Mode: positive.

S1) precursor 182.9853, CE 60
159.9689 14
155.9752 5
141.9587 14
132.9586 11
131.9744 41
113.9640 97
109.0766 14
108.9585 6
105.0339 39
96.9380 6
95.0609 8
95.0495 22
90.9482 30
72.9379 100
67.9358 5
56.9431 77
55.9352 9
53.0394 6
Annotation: Reads as inorganic or metal-containing ion. Retention 1.5 min.

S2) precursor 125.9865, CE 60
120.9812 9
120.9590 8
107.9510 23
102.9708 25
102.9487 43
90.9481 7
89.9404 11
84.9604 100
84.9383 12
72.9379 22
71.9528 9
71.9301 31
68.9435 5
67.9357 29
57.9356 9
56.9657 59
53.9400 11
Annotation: Reads as inorganic or metal-containing ion. Retention 1.1 min.

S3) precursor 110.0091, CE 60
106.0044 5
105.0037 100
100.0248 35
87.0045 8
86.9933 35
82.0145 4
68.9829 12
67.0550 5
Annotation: Reads as magnesium adduct ion (MgC3H4NO2+). Retention 1.1 min.

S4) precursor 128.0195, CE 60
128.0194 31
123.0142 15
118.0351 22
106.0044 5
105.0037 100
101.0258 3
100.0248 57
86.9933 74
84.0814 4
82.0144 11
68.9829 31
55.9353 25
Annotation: Reads as magnesium adduct ion (MgC3H6NO3+). Retention 1.4 min.

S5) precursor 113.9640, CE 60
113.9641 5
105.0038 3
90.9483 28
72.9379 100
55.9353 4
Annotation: Reads as iron adduct ion (FeC2H4NO+). Retention 1.2 min.

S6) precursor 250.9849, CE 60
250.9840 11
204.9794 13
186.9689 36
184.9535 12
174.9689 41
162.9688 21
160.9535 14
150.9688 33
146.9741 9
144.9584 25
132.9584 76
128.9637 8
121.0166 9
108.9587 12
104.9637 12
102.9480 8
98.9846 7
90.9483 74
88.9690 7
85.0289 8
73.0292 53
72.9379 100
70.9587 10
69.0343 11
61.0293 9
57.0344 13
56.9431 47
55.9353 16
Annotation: Reads as inorganic or metal-containing ion. Retention 1.5 min.

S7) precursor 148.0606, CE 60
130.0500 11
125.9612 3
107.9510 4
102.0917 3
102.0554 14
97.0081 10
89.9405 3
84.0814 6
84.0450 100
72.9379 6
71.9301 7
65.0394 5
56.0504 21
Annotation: Likely glutamic acid, NC(CCC(=O)O)C(=O)O (C5H9NO4, [M+H]+). Retention 1.7 min.
Possible structures for C5H9NO4 [M+H]+ (probability): 0.90 glutamic acid, NC(CCC(=O)O)C(=O)O; 0.10 other
Peak assignments: 130.0500: C5H8NO3+; 102.0554: C4H8NO2+; 84.0450: C4H6NO+; 56.0504: C3H6N+

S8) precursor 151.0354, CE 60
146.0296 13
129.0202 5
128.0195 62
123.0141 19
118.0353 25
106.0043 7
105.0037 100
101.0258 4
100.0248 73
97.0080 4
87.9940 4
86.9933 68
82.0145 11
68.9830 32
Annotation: Reads as magnesium adduct ion (MgC5H7N2O2+). Retention 1.3 min.

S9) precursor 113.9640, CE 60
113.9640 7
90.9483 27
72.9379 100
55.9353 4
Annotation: Reads as iron adduct ion (FeC2H4NO+). Retention 0.9 min.

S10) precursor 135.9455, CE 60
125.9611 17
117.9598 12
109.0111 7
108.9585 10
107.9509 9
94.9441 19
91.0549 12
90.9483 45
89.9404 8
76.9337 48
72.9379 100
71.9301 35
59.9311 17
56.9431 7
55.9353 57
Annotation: Reads as inorganic or metal-containing ion. Retention 1.0 min.

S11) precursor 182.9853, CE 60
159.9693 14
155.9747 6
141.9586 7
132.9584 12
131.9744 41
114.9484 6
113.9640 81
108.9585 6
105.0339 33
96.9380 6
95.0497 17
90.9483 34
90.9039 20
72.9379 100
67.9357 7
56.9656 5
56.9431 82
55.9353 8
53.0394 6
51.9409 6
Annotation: Reads as inorganic or metal-containing ion. Retention 1.7 min.

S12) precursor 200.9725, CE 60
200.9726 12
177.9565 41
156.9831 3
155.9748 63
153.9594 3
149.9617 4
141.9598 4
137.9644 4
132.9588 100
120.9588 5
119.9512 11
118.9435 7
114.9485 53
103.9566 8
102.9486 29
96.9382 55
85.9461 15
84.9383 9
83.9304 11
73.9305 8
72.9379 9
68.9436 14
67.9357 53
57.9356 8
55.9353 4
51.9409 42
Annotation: Reads as inorganic or metal-containing ion. Retention 1.1 min.

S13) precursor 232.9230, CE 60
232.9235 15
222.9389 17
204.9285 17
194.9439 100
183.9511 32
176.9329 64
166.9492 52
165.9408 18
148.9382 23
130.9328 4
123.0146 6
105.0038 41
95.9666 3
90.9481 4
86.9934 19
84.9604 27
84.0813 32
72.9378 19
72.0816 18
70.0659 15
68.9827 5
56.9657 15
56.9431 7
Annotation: Reads as inorganic or metal-containing ion. Retention 1.3 min.

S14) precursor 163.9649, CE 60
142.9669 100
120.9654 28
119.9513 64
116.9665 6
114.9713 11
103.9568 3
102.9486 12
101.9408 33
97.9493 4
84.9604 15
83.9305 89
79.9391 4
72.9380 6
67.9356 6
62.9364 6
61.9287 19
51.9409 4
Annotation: Reads as inorganic or metal-containing ion. Retention 1.0 min.

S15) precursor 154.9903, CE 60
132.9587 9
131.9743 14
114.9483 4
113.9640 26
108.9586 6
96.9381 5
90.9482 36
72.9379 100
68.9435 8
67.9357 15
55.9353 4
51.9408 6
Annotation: Reads as inorganic or metal-containing ion. Retention 1.1 min.

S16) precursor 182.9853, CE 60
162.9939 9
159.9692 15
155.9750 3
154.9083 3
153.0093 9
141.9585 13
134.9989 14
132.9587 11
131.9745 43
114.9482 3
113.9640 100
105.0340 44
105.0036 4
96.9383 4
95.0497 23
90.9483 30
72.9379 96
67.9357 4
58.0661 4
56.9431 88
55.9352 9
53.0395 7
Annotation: Reads as inorganic or metal-containing ion. Retention 1.3 min.

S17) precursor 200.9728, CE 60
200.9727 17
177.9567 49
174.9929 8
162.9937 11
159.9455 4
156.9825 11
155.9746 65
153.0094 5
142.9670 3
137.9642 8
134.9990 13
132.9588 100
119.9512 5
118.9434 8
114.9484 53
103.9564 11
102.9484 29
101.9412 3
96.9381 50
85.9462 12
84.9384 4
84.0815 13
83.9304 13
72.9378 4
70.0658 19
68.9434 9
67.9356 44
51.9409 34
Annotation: Reads as inorganic or metal-containing ion. Retention 1.4 min.

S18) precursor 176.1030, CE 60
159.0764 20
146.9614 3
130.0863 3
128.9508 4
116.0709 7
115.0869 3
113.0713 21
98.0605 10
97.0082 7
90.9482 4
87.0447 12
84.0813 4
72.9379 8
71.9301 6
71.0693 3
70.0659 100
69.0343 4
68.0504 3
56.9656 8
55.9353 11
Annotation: Likely Citrulline, NC(=O)NCCCC(N)C(=O)O or a close isomer (C6H13N3O3, [M+H]+). Class: Carboxylic acids and derivatives. Retention 1.7 min.
Possible structures for C6H13N3O3 [M+H]+ (probability): 0.46 Citrulline, NC(=O)NCCCC(N)C(=O)O; 0.54 other
Peak assignments: 159.0764: C6H11N2O3+; 116.0709: C5H10NO2+; 113.0713: C5H9N2O+; 98.0605: C5H8NO+; 87.0447: C4H7O2+; 70.0659: C4H8N+

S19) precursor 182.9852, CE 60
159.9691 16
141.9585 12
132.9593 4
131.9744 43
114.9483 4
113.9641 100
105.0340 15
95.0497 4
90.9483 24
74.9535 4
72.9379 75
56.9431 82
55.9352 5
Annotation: Reads as inorganic or metal-containing ion. Retention 1.0 min.

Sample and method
Species: Rattus norvegicus
Instrument: Thermo Q Exactive Orbitrap
Preparation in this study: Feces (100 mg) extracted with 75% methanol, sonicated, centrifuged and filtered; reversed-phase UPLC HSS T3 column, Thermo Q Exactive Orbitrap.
Health: CCl4-induced liver fibrosis
Treatment: Rhododendron molle extract
Material: feces
Time: 2 weeks
Dose: 0.07875 g/kg body weight
Project: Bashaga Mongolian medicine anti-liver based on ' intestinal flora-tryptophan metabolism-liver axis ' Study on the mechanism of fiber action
